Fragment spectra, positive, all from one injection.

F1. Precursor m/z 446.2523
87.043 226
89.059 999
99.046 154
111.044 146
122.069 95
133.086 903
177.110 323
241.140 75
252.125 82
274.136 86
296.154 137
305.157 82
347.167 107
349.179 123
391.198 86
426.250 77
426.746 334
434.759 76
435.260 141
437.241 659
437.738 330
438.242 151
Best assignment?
Fragments with one fitting formula: 111.044 C6H7O2+, 89.059 C4H9O2+, 87.043 C4H7O2+. Commonly read as 89.059 (polyethylene glycol unit), though other structures fit. Elutes at 3.2 min.

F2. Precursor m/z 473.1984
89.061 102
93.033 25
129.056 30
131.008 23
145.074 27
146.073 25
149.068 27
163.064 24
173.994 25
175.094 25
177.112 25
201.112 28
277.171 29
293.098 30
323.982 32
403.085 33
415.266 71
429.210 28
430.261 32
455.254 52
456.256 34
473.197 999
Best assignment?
Losses from the precursor: CO2 to 429.210. Elutes at 2.6 min.

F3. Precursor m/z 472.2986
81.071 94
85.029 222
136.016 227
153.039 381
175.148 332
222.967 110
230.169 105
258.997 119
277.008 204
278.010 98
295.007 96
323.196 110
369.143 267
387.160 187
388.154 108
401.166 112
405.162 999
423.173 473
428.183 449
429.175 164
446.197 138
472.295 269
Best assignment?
Fragments with one fitting formula: 85.029 C4H5O2+, 81.071 C6H9+. Elutes at 5.4 min.

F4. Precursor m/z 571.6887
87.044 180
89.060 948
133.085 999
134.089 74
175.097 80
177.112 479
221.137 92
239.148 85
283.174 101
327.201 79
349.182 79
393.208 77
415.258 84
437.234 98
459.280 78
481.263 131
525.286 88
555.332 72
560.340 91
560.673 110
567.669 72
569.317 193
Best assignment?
Fragments with one fitting formula: 89.060 C4H9O2+, 87.044 C4H7O2+. Commonly read as 89.060 (polyethylene glycol unit), though other structures fit. Elutes at 3.6 min.

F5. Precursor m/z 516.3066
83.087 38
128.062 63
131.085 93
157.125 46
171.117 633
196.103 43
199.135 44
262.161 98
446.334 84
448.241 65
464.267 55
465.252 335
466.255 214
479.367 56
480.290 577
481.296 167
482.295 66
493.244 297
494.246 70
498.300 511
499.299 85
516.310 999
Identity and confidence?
Fragments with one fitting formula: 171.117 C13H15+, 131.085 C10H11+. Elutes at 4.8 min.

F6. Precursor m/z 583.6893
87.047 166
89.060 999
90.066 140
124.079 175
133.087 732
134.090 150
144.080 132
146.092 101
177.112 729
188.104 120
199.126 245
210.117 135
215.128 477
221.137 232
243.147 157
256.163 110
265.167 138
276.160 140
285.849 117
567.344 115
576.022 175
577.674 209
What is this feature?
Fragments with one fitting formula: 144.080 C10H10N+, 89.060 C4H9O2+. Commonly read as 89.060 (polyethylene glycol unit), though other structures fit. Elutes at 3.9 min.

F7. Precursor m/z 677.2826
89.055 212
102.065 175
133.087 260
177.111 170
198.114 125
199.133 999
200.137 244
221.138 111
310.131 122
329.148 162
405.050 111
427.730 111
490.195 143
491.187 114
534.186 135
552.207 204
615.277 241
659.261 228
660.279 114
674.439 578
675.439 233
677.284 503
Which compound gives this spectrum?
Fragments with one fitting formula: 102.065 C3H8N3O+. Elutes at 4.2 min.

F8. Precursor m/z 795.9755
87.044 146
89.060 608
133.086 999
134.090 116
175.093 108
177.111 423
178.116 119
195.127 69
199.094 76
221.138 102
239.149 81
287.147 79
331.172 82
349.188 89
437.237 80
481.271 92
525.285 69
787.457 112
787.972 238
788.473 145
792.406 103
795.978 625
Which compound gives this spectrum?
Fragments with one fitting formula: 89.060 C4H9O2+, 87.044 C4H7O2+. Commonly read as 89.060 (polyethylene glycol unit), though other structures fit. Elutes at 3.6 min.

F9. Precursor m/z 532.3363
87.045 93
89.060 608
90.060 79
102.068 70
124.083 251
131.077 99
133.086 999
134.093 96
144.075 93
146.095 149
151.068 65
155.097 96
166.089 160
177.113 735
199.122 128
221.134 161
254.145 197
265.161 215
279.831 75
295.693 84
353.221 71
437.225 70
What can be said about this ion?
Fragments with one fitting formula: 89.060 C4H9O2+. Commonly read as 89.060 (polyethylene glycol unit), though other structures fit. Elutes at 3.8 min.

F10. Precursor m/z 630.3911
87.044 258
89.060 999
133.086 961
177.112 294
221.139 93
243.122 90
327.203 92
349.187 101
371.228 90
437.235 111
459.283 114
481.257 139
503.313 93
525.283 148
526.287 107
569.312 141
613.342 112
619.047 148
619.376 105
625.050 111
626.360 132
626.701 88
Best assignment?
Fragments with one fitting formula: 89.060 C4H9O2+, 87.044 C4H7O2+. Commonly read as 89.060 (polyethylene glycol unit), though other structures fit. Elutes at 3.7 min.

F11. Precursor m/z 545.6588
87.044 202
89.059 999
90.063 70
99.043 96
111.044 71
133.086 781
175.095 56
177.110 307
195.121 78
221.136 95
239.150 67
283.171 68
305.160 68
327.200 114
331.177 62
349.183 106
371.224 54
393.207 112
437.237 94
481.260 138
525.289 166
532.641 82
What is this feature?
Fragments with one fitting formula: 111.044 C6H7O2+, 89.059 C4H9O2+, 87.044 C4H7O2+. Commonly read as 89.059 (polyethylene glycol unit), though other structures fit. Elutes at 3.6 min.

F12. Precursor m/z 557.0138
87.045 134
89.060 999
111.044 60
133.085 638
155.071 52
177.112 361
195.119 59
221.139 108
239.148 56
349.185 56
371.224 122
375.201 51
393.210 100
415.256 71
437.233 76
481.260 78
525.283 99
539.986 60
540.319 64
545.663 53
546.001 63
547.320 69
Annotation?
Fragments with one fitting formula: 111.044 C6H7O2+, 89.060 C4H9O2+, 87.045 C4H7O2+. Commonly read as 89.060 (polyethylene glycol unit), though other structures fit. Elutes at 3.6 min.

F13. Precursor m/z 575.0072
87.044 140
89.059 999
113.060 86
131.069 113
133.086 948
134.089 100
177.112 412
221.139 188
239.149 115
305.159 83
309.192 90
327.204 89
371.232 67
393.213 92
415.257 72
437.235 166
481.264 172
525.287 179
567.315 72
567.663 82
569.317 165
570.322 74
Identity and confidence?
Fragments with one fitting formula: 113.060 C6H9O2+, 89.059 C4H9O2+, 87.044 C4H7O2+. Commonly read as 89.059 (polyethylene glycol unit), though other structures fit. Elutes at 3.6 min.

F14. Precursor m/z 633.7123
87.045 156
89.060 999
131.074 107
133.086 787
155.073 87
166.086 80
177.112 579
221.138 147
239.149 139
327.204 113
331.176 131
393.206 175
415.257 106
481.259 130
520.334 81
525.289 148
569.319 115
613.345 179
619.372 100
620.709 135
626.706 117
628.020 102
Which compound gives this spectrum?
Fragments with one fitting formula: 89.060 C4H9O2+, 87.045 C4H7O2+. Commonly read as 89.060 (polyethylene glycol unit), though other structures fit. Elutes at 3.7 min.

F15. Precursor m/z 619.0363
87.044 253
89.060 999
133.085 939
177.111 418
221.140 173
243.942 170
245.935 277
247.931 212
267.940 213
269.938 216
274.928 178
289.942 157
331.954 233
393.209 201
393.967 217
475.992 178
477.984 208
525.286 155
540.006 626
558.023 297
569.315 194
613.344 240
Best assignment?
Fragments with one fitting formula: 89.060 C4H9O2+, 87.044 C4H7O2+. Commonly read as 89.060 (polyethylene glycol unit), though other structures fit. Elutes at 3.7 min.

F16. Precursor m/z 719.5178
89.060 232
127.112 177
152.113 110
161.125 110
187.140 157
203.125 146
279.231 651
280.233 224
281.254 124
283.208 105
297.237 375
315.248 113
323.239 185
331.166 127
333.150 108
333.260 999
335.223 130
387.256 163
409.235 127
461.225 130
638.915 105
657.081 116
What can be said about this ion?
Fragments with one fitting formula: 127.112 C8H15O+, 89.060 C4H9O2+. Commonly read as 89.060 (polyethylene glycol unit), though other structures fit. Elutes at 4.7 min.

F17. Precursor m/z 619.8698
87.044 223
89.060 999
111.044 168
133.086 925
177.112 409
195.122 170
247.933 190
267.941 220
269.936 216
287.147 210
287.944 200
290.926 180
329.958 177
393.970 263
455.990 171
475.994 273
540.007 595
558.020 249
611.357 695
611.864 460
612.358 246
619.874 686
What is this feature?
Fragments with one fitting formula: 111.044 C6H7O2+, 89.060 C4H9O2+, 87.044 C4H7O2+. Commonly read as 89.060 (polyethylene glycol unit), though other structures fit. Elutes at 3.4 min.

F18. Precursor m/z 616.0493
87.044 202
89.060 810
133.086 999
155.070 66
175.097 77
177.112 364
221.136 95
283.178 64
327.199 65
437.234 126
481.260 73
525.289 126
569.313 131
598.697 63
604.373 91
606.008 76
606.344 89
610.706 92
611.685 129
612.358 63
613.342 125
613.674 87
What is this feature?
Fragments with one fitting formula: 155.070 C8H11O3+, 89.060 C4H9O2+, 87.044 C4H7O2+. Commonly read as 89.060 (polyethylene glycol unit), though other structures fit. Ranked ion formulas (unconfirmed): C16H26NO20S2+ (score 0.20, explains 52%). Elutes at 3.7 min.

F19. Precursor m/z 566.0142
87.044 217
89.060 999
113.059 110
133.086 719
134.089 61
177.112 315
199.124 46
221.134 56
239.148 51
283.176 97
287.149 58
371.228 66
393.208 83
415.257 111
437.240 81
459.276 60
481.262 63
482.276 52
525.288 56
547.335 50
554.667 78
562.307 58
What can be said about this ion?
Fragments with one fitting formula: 89.060 C4H9O2+, 87.044 C4H7O2+. Commonly read as 89.060 (polyethylene glycol unit), though other structures fit. Elutes at 3.6 min.

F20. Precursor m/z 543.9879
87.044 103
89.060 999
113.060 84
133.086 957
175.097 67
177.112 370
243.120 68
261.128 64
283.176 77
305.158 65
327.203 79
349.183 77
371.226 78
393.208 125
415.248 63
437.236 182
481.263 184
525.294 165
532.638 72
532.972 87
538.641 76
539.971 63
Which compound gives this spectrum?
Fragments with one fitting formula: 89.060 C4H9O2+, 87.044 C4H7O2+. Commonly read as 89.060 (polyethylene glycol unit), though other structures fit. Elutes at 3.6 min.

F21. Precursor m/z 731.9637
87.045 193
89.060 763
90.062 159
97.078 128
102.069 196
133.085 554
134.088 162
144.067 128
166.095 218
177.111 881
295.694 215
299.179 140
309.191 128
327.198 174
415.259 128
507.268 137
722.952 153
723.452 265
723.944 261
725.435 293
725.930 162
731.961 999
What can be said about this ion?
Fragments with one fitting formula: 89.060 C4H9O2+, 87.045 C4H7O2+. Commonly read as 89.060 (polyethylene glycol unit), though other structures fit. Elutes at 3.7 min.

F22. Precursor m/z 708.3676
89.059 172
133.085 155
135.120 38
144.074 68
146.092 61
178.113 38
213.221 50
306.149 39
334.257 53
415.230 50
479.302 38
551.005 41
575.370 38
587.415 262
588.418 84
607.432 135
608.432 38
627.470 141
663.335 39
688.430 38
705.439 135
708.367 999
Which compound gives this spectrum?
Fragments with one fitting formula: 146.092 C5H12N3O2+, 89.059 C4H9O2+. Commonly read as 89.059 (polyethylene glycol unit), though other structures fit. Elutes at 5.9 min.

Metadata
Organism: Homo sapiens
MS platform: maXis
Preparation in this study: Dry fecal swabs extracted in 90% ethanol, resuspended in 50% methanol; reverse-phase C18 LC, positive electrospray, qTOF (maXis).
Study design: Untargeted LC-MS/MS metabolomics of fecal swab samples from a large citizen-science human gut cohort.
Clinical group: unhealthy (not otherwise specified)
Material: feces
Extract: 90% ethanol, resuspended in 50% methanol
Data set: AmericanGut3K dataset
MassIVE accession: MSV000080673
